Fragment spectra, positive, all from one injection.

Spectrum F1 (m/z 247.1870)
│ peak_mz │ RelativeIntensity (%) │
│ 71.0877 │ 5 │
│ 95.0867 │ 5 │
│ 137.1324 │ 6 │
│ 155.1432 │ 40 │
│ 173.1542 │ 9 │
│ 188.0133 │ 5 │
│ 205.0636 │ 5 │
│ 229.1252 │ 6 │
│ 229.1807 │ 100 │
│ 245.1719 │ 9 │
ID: A weak lead: MG 10:0, C13H26O4, [M+H]+. Estimated probability 0.66. Retention 1121 s.
Peak assignments: 229.1807 = C13H25O3+ (loss of H2O); 173.1542 = C10H21O2+ (loss of C3H6O2); 155.1432 = C10H19O+ (loss of C3H8O3); 137.1324 = C10H17+; 95.0867 = C7H11+

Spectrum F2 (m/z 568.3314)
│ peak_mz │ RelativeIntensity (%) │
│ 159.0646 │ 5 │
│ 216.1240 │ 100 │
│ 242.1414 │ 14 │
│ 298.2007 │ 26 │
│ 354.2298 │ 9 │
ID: Candidate ion formulas, none certain: C26H50NO12+ (94% of fragment height). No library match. Retention 1122 s.

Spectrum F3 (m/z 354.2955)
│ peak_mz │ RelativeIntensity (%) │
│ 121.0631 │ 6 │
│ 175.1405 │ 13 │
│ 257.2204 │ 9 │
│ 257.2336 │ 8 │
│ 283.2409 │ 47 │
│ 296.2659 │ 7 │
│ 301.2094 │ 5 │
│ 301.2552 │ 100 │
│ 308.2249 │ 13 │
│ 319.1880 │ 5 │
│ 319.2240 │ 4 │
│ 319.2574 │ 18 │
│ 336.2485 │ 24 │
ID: Candidate ion formulas, none certain: C21H40NO3+ (40% of fragment height). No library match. Retention 1123 s.

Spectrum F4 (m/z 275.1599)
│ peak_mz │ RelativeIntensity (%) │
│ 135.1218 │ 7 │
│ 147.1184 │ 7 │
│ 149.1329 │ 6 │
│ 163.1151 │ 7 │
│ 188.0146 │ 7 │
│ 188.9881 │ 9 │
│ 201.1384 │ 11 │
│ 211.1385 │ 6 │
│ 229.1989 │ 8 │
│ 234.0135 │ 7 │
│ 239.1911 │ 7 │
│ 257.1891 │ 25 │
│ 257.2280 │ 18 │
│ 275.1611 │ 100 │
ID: Composition C15H24NaO3+; not identified further. This ion alone may not settle the call. Retention 1124 s.

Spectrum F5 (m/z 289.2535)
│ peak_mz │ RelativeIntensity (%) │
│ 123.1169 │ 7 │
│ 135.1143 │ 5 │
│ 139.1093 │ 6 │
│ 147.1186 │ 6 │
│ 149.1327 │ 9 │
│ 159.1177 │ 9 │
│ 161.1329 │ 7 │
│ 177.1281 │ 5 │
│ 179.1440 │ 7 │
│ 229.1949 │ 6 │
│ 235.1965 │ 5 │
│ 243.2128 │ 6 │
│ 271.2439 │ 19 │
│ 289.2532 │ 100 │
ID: Best ion formula, uncertain: C20H33O+. Estimated probability 0.87. Retention 1125 s.
Peak assignments: 289.2532 = C20H33O+ precursor; 271.2439 = C20H31+ (loss of H2O); 243.2128 = C18H27+ (loss of C2H6O); 229.1949 = C17H25+ (loss of C3H8O); 179.1440 = C12H19O+; 177.1281 = C12H17O+; 161.1329 = C12H17+; 159.1177 = C12H15+; 149.1327 = C11H17+; 147.1186 = C11H15+; 123.1169 = C9H15+

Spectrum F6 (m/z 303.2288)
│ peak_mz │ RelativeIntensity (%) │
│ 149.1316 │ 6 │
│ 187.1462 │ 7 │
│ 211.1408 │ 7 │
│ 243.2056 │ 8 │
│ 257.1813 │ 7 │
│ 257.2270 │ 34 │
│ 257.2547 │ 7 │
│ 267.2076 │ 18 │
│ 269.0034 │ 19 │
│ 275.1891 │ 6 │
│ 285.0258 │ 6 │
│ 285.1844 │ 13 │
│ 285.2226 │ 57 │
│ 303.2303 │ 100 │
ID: Best ion formula, uncertain: C20H31O2+. Estimated probability 0.89. Retention 1131 s.
Peak assignments: 303.2303 = C20H31O2+ precursor; 285.2226 = C20H29O+ (loss of H2O); 257.2270 = C19H29+ (loss of CH2O2); 149.1316 = C11H17+

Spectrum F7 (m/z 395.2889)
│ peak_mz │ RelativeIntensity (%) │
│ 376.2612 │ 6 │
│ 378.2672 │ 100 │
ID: Losses from the precursor: NH3 to 378.2672. Candidate ion formulas, none certain: C22H39N2O4+ (85% of fragment height). Top candidate: [M+H]+ of C22H38N2O4. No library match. Retention 1142 s.

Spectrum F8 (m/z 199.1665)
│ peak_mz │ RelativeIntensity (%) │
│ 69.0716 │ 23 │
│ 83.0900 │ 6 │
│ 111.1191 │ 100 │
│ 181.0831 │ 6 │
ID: Best ion formula, uncertain: C12H23O2+. This scan alone may not settle the call. Some main peaks are unassigned, so the spectrum may be mixed. Retention 1143 s.

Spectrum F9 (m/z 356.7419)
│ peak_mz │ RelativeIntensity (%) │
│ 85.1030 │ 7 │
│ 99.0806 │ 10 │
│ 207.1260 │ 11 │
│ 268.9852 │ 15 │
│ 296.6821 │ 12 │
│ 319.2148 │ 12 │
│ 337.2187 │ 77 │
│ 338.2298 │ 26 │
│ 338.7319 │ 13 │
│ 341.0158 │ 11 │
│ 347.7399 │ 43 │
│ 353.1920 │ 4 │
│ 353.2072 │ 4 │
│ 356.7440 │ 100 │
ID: Losses from the precursor: H2O to 338.7319. Low-mass fragments fit 85.1030 C6H13+. No confident formula. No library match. Retention 1144 s.

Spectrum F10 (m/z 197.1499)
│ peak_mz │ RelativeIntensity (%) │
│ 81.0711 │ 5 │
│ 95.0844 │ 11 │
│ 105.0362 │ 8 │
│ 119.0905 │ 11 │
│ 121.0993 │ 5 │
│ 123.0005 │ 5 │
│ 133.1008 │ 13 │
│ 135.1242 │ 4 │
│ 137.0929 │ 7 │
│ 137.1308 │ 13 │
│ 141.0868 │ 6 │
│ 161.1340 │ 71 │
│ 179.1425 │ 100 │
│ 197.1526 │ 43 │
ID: C12H21O2+; most likely C12H20O2 as [M+H]+. No structure assigned. Estimated probability 0.75. Retention 1145 s.
Ranked candidates for C12H20O2 [M+H]+: 0.07 4-butyl-3-pentylideneoxetan-2-one, CCCCC=C1C(=O)OC1CCCC; 0.04 6-Dodecen-4-olide, CCCCCC=CCC1CCC(=O)O1; 0.89 none of these
Peak assignments: 197.1526 = C12H21O2+ precursor; 179.1425 = C12H19O+ (loss of H2O); 161.1340 = C12H17+ (loss of 2 H2O); 133.1008 = C10H13+ (loss of C2H8O2); 95.0844 = C7H11+; 81.0711 = C6H9+

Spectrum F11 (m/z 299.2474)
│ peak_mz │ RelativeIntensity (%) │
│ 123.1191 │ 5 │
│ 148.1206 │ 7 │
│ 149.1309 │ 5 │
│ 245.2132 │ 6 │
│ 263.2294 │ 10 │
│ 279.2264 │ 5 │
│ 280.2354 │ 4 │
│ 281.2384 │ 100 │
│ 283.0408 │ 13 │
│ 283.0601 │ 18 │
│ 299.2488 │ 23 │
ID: Best ion formula, uncertain: C18H33O3+. What was isolated is the M+2 isotope of that ion. Retention 1147 s.

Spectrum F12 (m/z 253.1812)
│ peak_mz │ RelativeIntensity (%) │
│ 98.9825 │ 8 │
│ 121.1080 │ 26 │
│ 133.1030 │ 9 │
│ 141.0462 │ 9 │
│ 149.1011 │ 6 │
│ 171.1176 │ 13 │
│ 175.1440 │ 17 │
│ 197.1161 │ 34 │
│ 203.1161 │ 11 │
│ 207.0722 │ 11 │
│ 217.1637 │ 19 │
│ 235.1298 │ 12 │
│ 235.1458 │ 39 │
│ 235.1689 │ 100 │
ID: C15H25O3+; most likely C15H24O3 as [M+H]+. No structure assigned. This scan alone may not settle the call. Estimated probability 0.71. Retention 1151 s.
Peak assignments: 235.1689 = C15H23O2+ (loss of H2O); 197.1161 = C11H17O3+ (loss of C4H8); 171.1176 = C13H15+ (loss of C2H10O3); 133.1030 = C10H13+

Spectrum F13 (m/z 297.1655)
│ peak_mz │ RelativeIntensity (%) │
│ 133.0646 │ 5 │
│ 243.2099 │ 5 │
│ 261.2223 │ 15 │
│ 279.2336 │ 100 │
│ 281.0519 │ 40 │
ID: Best ion formula, uncertain: C16H25O5+. The call may need more than this one scan. Some main peaks are unassigned, so the spectrum may be mixed. Retention 1154 s.

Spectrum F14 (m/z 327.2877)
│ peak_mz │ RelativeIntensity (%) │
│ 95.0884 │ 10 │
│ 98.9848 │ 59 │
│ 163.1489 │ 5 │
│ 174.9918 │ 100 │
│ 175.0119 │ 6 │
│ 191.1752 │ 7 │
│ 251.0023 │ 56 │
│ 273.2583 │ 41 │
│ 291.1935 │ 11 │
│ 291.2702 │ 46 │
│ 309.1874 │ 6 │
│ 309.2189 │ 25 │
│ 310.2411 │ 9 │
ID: Best ion formula, uncertain: C20H39O3+. This ion alone may not settle the call. Some main peaks are unassigned, so the spectrum may be mixed. Retention 1155 s.

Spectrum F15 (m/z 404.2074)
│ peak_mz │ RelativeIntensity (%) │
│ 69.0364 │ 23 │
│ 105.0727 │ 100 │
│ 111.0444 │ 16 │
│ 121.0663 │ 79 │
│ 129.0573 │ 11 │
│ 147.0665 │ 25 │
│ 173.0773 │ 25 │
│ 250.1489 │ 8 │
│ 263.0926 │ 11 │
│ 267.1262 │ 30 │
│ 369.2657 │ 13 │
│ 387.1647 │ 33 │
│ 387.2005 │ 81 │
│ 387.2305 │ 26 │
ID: Best ion formula, uncertain: C22H30NO6+. This ion alone may not settle the call. Retention 1159 s.

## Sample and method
Mass spectrometer: TripleTOF 5600
Preparation in this study: Cell-free supernatant lyophilized, extracted with cold acetone, resuspended in water:acetonitrile 95:5. Phenyl-Hexyl nanoLC, TripleTOF 5600+ ESI positive, data-dependent acquisition.
Run details: treatment: 1 M NaCl (optimal); material: culture medium; method: TripleTOF 5600+ positive, Phenyl-Hexyl nanoLC; run type: medium control
Study: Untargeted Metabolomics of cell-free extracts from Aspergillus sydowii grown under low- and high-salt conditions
